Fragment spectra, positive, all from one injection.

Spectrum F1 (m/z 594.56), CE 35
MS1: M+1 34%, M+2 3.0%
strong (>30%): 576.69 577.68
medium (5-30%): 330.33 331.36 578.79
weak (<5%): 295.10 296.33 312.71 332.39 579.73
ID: Likely inorganic or metal-containing ion. (p = 0.80). Observed at 104.9 min.

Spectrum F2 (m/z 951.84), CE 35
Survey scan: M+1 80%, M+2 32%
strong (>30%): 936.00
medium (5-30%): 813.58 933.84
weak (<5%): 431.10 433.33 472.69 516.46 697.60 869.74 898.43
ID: Tentative composition C62H111O6+. This scan alone may not settle the call. Observed at 101.7 min.

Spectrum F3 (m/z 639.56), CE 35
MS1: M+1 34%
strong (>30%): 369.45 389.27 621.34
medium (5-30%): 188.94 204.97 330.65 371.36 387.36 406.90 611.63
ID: Tentative composition C39H75O6+. Another ion of the same compound would help confirm this. Observed at 99.4 min.

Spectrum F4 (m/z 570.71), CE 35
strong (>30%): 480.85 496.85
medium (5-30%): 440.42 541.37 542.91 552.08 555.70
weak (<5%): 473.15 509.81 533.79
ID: Likely inorganic or metal-containing ion. (p = 0.65). Observed at 105.7 min.

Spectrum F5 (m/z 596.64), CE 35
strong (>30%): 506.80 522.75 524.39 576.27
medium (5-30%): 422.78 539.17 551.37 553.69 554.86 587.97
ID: Likely inorganic or metal-containing ion. (p = 0.65). Observed at 105.4 min.

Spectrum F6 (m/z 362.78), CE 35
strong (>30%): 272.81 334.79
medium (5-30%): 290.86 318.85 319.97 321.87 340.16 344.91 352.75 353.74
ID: Likely inorganic or metal-containing ion. (p = 0.65). Observed at 105.6 min.

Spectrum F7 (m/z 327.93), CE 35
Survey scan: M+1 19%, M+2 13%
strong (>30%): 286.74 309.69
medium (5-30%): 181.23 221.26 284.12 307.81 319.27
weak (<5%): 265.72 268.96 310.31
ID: Likely inorganic or metal-containing ion. (p = 0.65). Observed at 105.1 min.

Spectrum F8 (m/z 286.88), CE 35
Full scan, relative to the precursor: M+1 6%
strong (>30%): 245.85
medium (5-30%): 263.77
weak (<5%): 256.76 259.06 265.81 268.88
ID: Likely inorganic or metal-containing ion. (p = 0.65). Observed at 105.3 min.

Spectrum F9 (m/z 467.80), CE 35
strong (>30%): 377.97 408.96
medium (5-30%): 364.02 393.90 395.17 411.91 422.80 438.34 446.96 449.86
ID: Likely inorganic or metal-containing ion. (p = 0.65). Observed at 105.6 min.

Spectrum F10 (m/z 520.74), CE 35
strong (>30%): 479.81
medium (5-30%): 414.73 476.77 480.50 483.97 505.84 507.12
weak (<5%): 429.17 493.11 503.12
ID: Likely inorganic or metal-containing ion. (p = 0.65) The spectrum may be mixed. Observed at 105.2 min.

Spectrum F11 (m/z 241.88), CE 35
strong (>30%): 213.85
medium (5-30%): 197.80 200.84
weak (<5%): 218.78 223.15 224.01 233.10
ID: Likely inorganic or metal-containing ion. (p = 0.65). Observed at 105.5 min.

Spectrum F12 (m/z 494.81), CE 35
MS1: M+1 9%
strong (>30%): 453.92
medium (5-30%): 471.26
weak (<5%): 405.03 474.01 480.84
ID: Likely inorganic or metal-containing ion. (p = 0.65). Observed at 105.2 min.

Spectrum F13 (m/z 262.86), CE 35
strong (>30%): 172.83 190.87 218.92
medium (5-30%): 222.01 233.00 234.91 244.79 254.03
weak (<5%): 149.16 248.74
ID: Likely inorganic or metal-containing ion. (p = 0.65). Observed at 105.6 min.

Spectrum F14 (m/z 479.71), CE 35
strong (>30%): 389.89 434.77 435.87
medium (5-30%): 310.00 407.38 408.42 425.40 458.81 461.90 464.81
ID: Likely inorganic or metal-containing ion. (p = 0.65) The spectrum may be mixed. Observed at 105.4 min.

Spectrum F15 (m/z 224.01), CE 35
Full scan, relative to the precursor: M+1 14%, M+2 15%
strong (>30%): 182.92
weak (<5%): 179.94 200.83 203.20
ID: Likely inorganic or metal-containing ion. (p = 0.65). Observed at 105.2 min.

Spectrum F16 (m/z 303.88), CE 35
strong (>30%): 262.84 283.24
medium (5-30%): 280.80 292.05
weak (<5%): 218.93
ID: Likely inorganic or metal-containing ion. (p = 0.65). Observed at 105.1 min.

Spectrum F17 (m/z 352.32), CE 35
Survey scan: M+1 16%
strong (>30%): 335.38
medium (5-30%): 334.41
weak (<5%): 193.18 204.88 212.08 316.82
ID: Tentative composition C22H42NO2+. This scan alone may not settle the call. Observed at 102.7 min.

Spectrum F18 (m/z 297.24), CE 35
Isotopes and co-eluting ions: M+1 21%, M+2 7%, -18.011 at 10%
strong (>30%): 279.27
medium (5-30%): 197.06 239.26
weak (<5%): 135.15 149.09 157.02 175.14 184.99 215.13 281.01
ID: The ion is C18H33O3+. This scan alone may not settle the call. Observed at 99.9 min.

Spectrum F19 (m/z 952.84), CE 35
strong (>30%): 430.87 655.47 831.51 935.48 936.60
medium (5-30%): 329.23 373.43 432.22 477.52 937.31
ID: Tentative composition C62H111O6+. What was isolated is the M+1 isotope of that ion. The spectrum may be mixed. Observed at 101.4 min.

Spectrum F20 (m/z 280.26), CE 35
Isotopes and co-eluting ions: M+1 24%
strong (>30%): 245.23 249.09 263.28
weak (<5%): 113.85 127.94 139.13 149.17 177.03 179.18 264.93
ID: Tentative composition C18H34NO+. This scan alone may not settle the call. Observed at 101.9 min.

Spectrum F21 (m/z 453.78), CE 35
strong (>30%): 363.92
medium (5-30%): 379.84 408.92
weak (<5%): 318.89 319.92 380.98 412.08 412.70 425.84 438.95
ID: Likely inorganic or metal-containing ion. (p = 0.65). Observed at 105.3 min.

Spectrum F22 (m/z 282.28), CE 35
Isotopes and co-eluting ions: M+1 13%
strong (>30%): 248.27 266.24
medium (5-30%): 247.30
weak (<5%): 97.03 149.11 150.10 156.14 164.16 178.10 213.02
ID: Tentative composition C18H36NO+. This scan alone may not settle the call. Observed at 104.9 min.

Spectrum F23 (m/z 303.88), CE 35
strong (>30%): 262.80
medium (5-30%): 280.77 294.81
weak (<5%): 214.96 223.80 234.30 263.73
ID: Likely inorganic or metal-containing ion. (p = 0.65). Observed at 105.5 min.

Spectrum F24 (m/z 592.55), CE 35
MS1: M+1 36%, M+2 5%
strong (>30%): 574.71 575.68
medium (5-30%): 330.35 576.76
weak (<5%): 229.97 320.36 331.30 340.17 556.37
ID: Likely inorganic or metal-containing ion. (p = 0.65). Observed at 101.2 min.

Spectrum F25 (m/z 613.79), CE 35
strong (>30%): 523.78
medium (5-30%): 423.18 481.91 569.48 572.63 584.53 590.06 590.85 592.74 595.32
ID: Likely inorganic or metal-containing ion. (p = 0.65). Observed at 105.5 min.

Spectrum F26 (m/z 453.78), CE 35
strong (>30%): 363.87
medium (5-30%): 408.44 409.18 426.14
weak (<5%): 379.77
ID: Likely inorganic or metal-containing ion. This scan alone may not settle the call. (p = 0.78). Observed at 105.7 min.

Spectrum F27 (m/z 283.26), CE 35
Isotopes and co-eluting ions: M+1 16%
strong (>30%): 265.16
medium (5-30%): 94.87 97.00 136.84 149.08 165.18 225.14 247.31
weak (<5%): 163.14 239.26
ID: Tentative composition C18H35O2+. This scan alone may not settle the call. Observed at 99.6 min.

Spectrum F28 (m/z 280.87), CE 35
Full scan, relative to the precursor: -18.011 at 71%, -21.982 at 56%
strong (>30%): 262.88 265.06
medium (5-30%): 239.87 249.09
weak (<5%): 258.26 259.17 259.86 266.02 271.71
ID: Likely inorganic or metal-containing ion. This scan alone may not settle the call. (p = 0.64). Observed at 105.4 min.

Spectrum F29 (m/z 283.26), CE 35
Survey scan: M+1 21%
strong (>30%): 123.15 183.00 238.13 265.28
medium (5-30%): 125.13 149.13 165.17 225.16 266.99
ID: Tentative composition C18H35O2+. This scan alone may not settle the call. Observed at 98.7 min.

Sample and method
Acquired on: LTQ-FT (Thermo Fisher Scientific)
Sample: blank injection
Project: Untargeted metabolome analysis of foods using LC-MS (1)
